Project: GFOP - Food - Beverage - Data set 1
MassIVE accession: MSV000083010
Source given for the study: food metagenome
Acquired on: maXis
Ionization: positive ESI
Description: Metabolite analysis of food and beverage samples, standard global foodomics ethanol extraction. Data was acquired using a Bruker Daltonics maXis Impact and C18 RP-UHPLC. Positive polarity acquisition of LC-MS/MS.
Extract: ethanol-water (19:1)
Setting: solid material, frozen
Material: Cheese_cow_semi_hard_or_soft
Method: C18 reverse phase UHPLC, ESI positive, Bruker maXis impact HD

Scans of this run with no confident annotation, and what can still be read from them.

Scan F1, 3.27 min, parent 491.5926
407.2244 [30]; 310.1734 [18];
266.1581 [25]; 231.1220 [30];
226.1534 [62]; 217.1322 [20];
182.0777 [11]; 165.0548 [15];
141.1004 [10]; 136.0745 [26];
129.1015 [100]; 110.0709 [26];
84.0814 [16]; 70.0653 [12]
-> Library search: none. No formula scored well. Small ions: 110.0709 C5H8N3+, 84.0814 C5H10N+, 70.0653 C4H8N+. Possible markers: 110.0709 (histidine immonium), 84.0814 (lysine or pipecolate immonium).

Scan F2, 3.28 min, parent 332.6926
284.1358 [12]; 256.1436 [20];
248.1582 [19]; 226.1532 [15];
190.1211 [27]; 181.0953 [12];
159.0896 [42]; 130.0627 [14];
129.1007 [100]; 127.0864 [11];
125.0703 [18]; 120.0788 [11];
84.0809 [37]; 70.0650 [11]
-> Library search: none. No formula scored well. Small ions: 84.0809 C5H10N+, 70.0650 C4H8N+. Possible markers: 84.0809 (lysine or pipecolate immonium).

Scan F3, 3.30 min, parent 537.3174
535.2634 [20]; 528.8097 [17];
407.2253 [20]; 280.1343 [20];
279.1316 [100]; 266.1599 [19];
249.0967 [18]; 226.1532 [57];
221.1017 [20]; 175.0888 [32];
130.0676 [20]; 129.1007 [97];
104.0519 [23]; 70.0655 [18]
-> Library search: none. No formula scored well. Small ions: 70.0655 C4H8N+. Possible markers: 70.0655 (proline immonium).

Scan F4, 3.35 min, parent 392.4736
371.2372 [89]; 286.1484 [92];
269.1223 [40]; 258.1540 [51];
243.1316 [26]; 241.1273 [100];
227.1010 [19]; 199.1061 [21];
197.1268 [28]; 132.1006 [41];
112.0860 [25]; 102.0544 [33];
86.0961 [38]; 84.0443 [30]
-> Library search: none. No formula scored well. Small ions: 102.0544 C4H8NO2+, 86.0961 C5H12N+, 84.0443 C4H6NO+. Possible markers: 86.0961 (leucine or isoleucine immonium), 84.0443 (glutamate or glutamine fragment).

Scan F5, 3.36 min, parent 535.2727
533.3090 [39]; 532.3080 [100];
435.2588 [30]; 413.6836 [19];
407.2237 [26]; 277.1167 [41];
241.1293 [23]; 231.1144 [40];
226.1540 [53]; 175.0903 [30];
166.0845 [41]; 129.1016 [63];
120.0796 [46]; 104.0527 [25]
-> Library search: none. No formula scored well.

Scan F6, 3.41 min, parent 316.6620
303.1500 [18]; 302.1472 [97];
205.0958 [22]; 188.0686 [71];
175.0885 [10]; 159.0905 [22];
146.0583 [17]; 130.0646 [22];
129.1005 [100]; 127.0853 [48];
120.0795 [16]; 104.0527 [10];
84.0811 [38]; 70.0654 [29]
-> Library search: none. No formula scored well. Small ions: 84.0811 C5H10N+, 70.0654 C4H8N+. Possible markers: 84.0811 (lysine or pipecolate immonium), 70.0654 (proline immonium).

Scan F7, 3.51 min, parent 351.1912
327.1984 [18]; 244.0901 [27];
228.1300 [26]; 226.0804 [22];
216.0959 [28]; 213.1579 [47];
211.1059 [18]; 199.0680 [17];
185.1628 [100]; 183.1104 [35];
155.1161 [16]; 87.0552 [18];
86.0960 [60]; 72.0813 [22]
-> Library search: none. No formula scored well. Small ions: 87.0552 C3H7N2O+, 86.0960 C5H12N+, 72.0813 C4H10N+.

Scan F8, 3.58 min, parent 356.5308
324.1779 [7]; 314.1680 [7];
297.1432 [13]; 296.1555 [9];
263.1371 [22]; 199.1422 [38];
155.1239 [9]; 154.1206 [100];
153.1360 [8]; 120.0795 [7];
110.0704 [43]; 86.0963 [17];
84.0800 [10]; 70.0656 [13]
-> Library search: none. No formula scored well. Small ions: 110.0704 C5H8N3+, 86.0963 C5H12N+, 84.0800 C5H10N+, 70.0656 C4H8N+. Possible markers: 110.0704 (histidine immonium), 86.0963 (leucine or isoleucine immonium).

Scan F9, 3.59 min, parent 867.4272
867.4265 [100] C40H60N8NaO12+ precursor; 606.3005 [13];
605.2975 [38]; 578.3057 [6];
577.3025 [18]; 468.2401 [6];
450.2316 [7]; 440.2435 [3];
401.1987 [3]; 400.1931 [11];
382.1836 [5]; 263.1360 [5];
235.1161 [3]; 110.0692 [4] C3H9N3Na+
-> Ion formula probably C40H60N8NaO12+. This ion alone may not settle the call.

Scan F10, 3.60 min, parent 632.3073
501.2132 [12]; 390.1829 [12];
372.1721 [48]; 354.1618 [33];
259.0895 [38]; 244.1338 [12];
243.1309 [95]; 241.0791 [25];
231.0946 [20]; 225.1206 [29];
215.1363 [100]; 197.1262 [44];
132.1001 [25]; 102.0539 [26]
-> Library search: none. No formula scored well. Small ions: 102.0539 C4H8NO2+.

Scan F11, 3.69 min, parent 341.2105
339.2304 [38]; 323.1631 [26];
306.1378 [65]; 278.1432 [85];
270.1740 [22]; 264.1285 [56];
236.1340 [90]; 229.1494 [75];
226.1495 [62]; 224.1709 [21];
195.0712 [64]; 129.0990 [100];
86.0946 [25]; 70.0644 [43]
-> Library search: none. No formula scored well. Small ions: 70.0644 C4H8N+. Possible markers: 70.0644 (proline immonium).

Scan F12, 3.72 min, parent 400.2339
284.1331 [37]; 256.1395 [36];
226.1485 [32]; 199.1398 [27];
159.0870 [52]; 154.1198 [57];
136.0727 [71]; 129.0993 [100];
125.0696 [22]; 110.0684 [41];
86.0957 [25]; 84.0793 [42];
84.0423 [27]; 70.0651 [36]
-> Ion formula probably C20H34NO7+. A better scan would help confirm this.

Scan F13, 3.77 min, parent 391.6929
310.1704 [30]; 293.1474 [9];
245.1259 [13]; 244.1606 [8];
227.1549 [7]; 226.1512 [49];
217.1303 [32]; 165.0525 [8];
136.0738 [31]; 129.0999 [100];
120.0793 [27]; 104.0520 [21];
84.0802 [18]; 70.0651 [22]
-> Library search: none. No formula scored well. Small ions: 84.0802 C5H10N+, 70.0651 C4H8N+. Possible markers: 84.0802 (lysine or pipecolate immonium), 70.0651 (proline immonium).

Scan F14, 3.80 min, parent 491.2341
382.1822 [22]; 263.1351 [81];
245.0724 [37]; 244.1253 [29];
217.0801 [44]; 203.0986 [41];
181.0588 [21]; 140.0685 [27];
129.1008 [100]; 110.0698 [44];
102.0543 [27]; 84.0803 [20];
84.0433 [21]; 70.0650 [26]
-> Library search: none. No formula scored well. Small ions: 102.0543 C4H8NO2+, 84.0803 C5H10N+, 70.0650 C4H8N+. Possible markers: 84.0803 (lysine or pipecolate immonium), 70.0650 (proline immonium).

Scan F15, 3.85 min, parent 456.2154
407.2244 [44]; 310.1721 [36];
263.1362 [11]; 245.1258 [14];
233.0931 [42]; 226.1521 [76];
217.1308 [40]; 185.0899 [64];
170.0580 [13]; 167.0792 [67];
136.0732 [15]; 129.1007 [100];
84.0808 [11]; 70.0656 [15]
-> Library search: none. No formula scored well. Small ions: 84.0808 C5H10N+, 70.0656 C4H8N+.
